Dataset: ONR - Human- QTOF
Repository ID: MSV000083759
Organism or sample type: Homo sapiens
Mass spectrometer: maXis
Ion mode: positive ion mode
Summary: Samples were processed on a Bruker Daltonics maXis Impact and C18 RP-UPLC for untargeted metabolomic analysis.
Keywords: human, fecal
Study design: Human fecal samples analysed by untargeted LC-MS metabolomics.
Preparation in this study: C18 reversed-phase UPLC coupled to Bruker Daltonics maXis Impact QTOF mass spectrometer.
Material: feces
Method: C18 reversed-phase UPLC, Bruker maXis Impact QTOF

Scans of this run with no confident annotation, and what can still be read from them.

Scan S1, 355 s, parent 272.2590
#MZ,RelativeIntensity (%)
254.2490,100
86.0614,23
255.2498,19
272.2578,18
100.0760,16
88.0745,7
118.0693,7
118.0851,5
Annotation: Tentative composition C16H34NO2+. This ion alone may not settle the call.
Peak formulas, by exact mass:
272.2578 C16H34NO2+ (precursor)
254.2490 C16H32NO+ (loss of H2O)
100.0760 C5H10NO+ (loss of C11H24O)

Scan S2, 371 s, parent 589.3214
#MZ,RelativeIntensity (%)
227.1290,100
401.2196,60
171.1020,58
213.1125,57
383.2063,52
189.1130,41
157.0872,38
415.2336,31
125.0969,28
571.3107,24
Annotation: Tentative composition C29H49O12+.
Peak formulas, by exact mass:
571.3107 C29H47O11+ (loss of H2O)
415.2336 C21H35O8+ (loss of C8H14O4)
383.2063 C20H31O7+
227.1290 C12H19O4+
213.1125 C11H17O4+
189.1130 C9H17O4+
171.1020 C9H15O3+
157.0872 C8H13O3+
125.0969 C8H13O+

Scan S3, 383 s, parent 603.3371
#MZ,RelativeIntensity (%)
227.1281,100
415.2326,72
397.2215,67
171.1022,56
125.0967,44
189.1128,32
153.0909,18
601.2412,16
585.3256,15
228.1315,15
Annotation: Tentative composition C30H51O12+.
Peak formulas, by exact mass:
585.3256 C30H49O11+ (loss of H2O)
415.2326 C21H35O8+ (loss of C9H16O4)
397.2215 C21H33O7+
227.1281 C12H19O4+
189.1128 C9H17O4+
171.1022 C9H15O3+
153.0909 C9H13O2+
125.0967 C8H13O+

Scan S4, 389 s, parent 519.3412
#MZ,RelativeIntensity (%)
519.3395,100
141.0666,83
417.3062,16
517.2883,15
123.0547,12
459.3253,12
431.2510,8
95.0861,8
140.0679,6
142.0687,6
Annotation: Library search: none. No formula scored well. Low-mass fragments fit 141.0666 C6H9N2O2+, 95.0861 C7H11+.

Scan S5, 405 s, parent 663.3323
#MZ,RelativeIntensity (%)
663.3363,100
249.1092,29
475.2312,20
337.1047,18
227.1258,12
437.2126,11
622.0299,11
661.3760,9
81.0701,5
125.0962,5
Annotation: Tentative composition C33H52NaO12+.
Peak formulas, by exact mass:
663.3363 C33H52NaO12+ (precursor)
475.2312 C24H36NaO8+ (loss of C9H16O4)
249.1092 C12H18NaO4+
227.1258 C10H20NaO4+
125.0962 C8H13O+
81.0701 C6H9+

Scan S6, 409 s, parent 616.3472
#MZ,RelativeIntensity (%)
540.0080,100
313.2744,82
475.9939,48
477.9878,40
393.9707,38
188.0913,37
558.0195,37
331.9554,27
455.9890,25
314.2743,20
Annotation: Likely formula C27H54NO12P ([M+H]+, ion C27H55NO12P+). Much of the strong signal is not assigned to this ion.

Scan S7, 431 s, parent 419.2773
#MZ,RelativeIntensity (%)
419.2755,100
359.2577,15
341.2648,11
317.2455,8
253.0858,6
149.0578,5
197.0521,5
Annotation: Tentative composition C23H40NaO5+.
Peak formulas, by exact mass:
419.2755 C23H40NaO5+ (precursor)
317.2455 C19H34NaO2+ (loss of C4H6O3)
149.0578 C7H10NaO2+

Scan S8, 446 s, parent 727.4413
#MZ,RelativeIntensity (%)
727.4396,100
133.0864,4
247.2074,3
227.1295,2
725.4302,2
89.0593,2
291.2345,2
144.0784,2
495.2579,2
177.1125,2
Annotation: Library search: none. No formula scored well. Low-mass fragments fit 133.0864 C6H13O3+, 89.0593 C4H9O2+. Possible markers: 133.0864 (polyethylene glycol unit), 89.0593 (polyethylene glycol unit).
